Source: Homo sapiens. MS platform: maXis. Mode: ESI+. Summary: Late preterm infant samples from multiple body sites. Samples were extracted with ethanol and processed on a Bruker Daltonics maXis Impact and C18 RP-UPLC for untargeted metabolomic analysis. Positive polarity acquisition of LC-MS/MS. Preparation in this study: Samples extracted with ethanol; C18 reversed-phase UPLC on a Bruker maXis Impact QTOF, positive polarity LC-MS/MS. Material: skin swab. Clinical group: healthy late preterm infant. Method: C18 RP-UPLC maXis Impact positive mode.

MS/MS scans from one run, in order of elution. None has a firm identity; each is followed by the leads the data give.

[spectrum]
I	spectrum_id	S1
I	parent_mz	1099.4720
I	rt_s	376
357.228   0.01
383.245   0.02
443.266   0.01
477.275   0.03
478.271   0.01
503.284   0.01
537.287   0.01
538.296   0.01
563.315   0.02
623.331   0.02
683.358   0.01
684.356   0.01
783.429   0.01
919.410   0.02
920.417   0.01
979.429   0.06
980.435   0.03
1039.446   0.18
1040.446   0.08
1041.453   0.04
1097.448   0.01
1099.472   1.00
Neutral losses: C2H4O2 to 1039.446, C6H12O6 to 919.410.

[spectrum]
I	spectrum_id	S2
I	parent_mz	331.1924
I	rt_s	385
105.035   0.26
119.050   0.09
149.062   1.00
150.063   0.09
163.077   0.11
[M+Na]+ of C18H28O4; best candidate, uncertain: 2-(2-heptoxyethoxy)ethyl benzoate, CCCCCCCOCCOCCOC(=O)c1ccccc1. Confidence 0.58.
Peak assignments: m/z 105.035 C7H5O+; m/z 119.050 C8H7O+; m/z 149.062 C9H9O2+; m/z 163.077 C10H11O2+
Possible structures for C18H28O4 [M+Na]+ (probability): 0.58 2-(2-heptoxyethoxy)ethyl benzoate, CCCCCCCOCCOCCOC(=O)c1ccccc1; 0.42 not listed

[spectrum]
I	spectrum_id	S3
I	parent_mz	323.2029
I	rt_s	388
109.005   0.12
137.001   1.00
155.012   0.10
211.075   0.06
Ion C15H32O5P+, likely [M+H]+ of C15H31O5P; structure open. Confidence 0.79.
Peak assignments: m/z 109.005 C2H6O3P+; m/z 137.001 C3H6O4P+; m/z 211.075 C7H16O5P+
Possible structures for C15H31O5P [M+H]+ (probability): 0.49 butyl 3-dibutoxyphosphorylpropanoate, CCCCOC(=O)CCP(=O)(OCCCC)OCCCC; 0.51 not listed

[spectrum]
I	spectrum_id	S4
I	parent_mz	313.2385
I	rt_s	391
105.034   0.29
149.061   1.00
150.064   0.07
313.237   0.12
Tentative formulas, best first: C18H33O4+ (85% of fragment height). Top candidate: [M+H]+ of C18H32O4. If C18H33O4+: assigned ions: 149.061 C9H9O2+, 105.034 C7H5O+.

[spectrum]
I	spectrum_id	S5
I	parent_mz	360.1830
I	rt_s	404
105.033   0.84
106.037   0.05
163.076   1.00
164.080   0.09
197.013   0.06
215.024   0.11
[M+NH4]+ of C20H22O5; best candidate, uncertain: Di(propylene glycol) dibenzoate, CC(COCC(C)OC(=O)c1ccccc1)OC(=O)c1ccccc1. Confidence 0.62.
Peak assignments: m/z 105.033 C7H5O+; m/z 163.076 C10H11O2+
Possible structures for C20H22O5 [M+NH4]+ (probability): 0.62 Di(propylene glycol) dibenzoate, CC(COCC(C)OC(=O)c1ccccc1)OC(=O)c1ccccc1; 0.14 2-(2-benzoyloxypropoxy)propyl benzoate, CC(COC(=O)c1ccccc1)OCC(C)OC(=O)c1ccccc1; 0.06 2-(1-benzoyloxypropan-2-yloxy)propyl benzoate, CC(COC(=O)c1ccccc1)OC(C)COC(=O)c1ccccc1; 0.04 3-(3-benzoyloxypropoxy)propyl benzoate, O=C(OCCCOCCCOC(=O)c1ccccc1)c1ccccc1; 0.14 not listed

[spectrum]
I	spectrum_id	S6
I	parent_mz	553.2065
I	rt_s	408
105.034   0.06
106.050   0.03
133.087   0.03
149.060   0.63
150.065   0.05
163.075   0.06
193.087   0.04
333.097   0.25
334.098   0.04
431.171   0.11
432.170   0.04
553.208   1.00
Ion C28H34NaO10+, likely [M+Na]+ of C28H34O10; structure open. Confidence 0.75.
Peak assignments: m/z 105.034 C7H5O+; m/z 133.087 C6H13O3+; m/z 149.060 C9H9O2+; m/z 193.087 C11H13O3+; m/z 553.208 precursor
Possible structures for C28H34O10 [M+Na]+ (probability): 0.30 bis[2-(2-benzoyloxyethoxy)ethyl] hexanedioate, O=C(CCCCC(=O)OCCOCCOC(=O)c1ccccc1)OCCOCCOC(=O)c1ccccc1; 0.70 not listed

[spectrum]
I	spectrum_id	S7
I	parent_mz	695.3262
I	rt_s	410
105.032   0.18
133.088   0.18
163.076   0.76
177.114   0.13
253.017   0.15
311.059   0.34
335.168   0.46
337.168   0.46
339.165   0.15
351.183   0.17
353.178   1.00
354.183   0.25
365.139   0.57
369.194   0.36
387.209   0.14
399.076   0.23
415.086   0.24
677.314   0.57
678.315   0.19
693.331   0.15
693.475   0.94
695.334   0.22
Neutral losses: H2O to 677.314.

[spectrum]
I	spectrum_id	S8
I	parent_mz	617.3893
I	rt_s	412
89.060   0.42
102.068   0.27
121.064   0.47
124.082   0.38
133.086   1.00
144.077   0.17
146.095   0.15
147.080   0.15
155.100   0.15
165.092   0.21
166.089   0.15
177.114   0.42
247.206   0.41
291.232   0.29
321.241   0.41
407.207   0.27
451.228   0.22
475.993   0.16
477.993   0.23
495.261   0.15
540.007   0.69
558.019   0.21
Fragments with one fitting formula: 89.060 C4H9O2+.

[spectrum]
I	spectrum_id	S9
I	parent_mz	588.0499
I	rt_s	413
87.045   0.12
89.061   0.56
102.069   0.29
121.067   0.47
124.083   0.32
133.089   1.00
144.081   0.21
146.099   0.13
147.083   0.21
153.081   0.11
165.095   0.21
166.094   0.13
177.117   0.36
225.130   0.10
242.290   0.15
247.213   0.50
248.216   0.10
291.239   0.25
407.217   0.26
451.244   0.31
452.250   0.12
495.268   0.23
Fragments with one fitting formula: 89.061 C4H9O2+, 87.045 C4H7O2+.

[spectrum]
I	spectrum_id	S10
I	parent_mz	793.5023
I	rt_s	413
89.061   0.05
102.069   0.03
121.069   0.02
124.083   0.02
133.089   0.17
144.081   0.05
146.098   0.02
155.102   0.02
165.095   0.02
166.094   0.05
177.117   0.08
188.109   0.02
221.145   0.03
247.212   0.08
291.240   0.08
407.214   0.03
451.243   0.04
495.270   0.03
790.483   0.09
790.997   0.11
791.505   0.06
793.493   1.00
Fragments with one fitting formula: 89.061 C4H9O2+.

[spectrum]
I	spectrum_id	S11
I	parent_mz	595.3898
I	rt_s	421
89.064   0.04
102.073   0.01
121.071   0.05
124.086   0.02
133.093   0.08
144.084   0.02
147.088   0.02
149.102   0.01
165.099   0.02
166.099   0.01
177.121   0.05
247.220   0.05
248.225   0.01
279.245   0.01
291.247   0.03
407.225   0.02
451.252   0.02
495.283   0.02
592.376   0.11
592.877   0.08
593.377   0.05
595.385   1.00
Ion formula probably C31H56NaO9+. This scan alone may not settle the call.

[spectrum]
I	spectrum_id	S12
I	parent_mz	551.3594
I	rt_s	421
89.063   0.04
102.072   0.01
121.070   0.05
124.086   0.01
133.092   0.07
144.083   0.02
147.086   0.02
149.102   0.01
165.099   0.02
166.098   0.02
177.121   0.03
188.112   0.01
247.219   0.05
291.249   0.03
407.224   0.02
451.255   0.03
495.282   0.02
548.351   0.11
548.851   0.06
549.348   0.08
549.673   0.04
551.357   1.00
Ion formula probably C29H52NaO8+. Another ion of the same compound would help confirm this.

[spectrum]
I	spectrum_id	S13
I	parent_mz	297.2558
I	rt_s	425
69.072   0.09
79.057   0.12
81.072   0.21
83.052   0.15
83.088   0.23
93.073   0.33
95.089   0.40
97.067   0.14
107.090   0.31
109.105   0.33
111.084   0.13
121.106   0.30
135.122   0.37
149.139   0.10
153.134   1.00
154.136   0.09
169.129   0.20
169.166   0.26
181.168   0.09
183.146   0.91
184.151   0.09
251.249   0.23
Neutral losses: CH2O2 to 251.249.

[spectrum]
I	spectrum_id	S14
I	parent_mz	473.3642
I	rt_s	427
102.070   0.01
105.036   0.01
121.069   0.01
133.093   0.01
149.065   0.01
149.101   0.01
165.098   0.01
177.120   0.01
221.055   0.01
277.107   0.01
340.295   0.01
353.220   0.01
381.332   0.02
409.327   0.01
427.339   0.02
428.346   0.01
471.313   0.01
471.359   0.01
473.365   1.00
Ion formula probably C30H49O4+. This scan alone may not settle the call.

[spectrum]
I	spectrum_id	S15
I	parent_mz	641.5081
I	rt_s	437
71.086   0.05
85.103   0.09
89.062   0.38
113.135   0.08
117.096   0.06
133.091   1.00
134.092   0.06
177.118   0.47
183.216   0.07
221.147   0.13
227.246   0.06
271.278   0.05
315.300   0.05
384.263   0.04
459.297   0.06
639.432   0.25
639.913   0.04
Fragments with one fitting formula: 85.103 C6H13+, 71.086 C5H11+.
